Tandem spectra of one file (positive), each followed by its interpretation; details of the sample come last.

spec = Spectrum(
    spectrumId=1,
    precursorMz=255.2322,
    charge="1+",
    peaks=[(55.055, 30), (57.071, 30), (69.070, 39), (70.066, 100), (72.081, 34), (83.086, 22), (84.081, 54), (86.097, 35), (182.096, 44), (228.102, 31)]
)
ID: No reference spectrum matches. Formula: undetermined. Fragments with one fitting formula: 83.086 C6H11+, 69.070 C5H9+, 57.071 C4H9+, 55.055 C4H7+. Elutes at 120 s.

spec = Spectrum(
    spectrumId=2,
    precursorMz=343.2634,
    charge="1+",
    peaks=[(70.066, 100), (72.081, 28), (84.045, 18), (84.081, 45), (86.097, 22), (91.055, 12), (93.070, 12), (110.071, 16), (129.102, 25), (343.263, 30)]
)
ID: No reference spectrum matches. Formula: undetermined. Fragments with one fitting formula: 110.071 C5H8N3+, 93.070 C7H9+, 91.055 C7H7+, 86.097 C5H12N+, 84.081 C5H10N+, 84.045 C4H6NO+, 72.081 C4H10N+, 70.066 C4H8N+. Elutes at 120 s.

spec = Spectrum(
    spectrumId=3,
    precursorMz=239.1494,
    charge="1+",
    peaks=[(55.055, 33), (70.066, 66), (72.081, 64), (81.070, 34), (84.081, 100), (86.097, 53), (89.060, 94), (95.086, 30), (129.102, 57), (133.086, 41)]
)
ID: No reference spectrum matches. Formula: undetermined. Fragments with one fitting formula: 89.060 C4H9O2+, 86.097 C5H12N+, 84.081 C5H10N+, 72.081 C4H10N+, 70.066 C4H8N+. Elutes at 121 s.

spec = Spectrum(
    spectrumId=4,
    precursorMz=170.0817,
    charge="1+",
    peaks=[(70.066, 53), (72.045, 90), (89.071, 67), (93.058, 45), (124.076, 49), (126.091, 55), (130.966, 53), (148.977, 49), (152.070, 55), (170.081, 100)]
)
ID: Best ion formula, uncertain: C8H12NO3+. Elutes at 122 s.
Peak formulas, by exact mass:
  70.066 C4H8N+ loss of C4H4O3
  72.045 C3H6NO+ loss of C5H6O2
  93.058 C6H7N+•
  124.076 C7H10NO+ loss of CH2O2
  126.091 C7H12NO+ loss of CO2
  152.070 C8H10NO2+ loss of H2O
  170.081 precursor

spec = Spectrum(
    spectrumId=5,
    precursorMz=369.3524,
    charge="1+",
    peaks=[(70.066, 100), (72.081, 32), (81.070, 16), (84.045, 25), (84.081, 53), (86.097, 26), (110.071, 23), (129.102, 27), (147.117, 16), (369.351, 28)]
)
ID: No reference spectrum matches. Formula: undetermined. Fragments with one fitting formula: 147.117 C11H15+, 110.071 C5H8N3+, 86.097 C5H12N+, 84.081 C5H10N+, 84.045 C4H6NO+, 81.070 C6H9+, 72.081 C4H10N+, 70.066 C4H8N+. Elutes at 125 s.

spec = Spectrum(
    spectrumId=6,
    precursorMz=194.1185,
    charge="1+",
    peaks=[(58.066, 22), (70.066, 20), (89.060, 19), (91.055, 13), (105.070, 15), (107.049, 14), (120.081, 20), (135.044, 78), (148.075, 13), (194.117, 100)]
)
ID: The ion is C11H16NO2+. This scan alone may not settle the call. Elutes at 126 s.
Peak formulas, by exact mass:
  58.066 C3H8N+ loss of C8H8O2
  70.066 C4H8N+ loss of C7H8O2
  91.055 C7H7+ loss of C4H9NO2
  105.070 C8H9+ loss of C3H7NO2
  107.049 C7H7O+ loss of C4H9NO
  120.081 C8H10N+ loss of C3H6O2
  135.044 C8H7O2+ loss of C3H9N
  148.075 C9H10NO+ loss of C2H6O
  194.117 precursor

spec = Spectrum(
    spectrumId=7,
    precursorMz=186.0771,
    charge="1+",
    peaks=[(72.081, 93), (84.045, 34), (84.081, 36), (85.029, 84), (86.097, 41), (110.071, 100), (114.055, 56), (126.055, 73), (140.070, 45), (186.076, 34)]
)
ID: The ion is C8H12NO4+. Elutes at 128 s.
Peak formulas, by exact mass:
  72.081 C4H10N+ loss of C4H2O4
  84.045 C4H6NO+ loss of C4H6O3
  84.081 C5H10N+ loss of C3H2O4
  85.029 C4H5O2+ loss of C4H7NO2
  86.097 C5H12N+ loss of C3O4
  114.055 C5H8NO2+ loss of C3H4O2
  126.055 C6H8NO2+ loss of C2H4O2
  140.070 C7H10NO2+ loss of CH2O2
  186.076 precursor

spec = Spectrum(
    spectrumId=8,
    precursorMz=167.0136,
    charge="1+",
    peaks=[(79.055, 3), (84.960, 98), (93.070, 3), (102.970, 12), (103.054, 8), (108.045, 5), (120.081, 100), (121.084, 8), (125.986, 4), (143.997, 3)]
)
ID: Reads as calcium adduct ion (CaC5H7N2O2+). This scan alone may not settle the call. Elutes at 129 s.

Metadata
Organism or sample type: Mus musculus
Instrument: Q Exactive Plus
Preparation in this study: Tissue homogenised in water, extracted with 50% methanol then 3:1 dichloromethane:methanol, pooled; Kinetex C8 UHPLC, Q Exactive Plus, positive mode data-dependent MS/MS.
Health: acute Chagas disease
Strain: C3H/HeJ
Treatment: infected, benznidazole
Time: 17 days after infection
Method: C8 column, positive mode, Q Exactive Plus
Material: liver
Project: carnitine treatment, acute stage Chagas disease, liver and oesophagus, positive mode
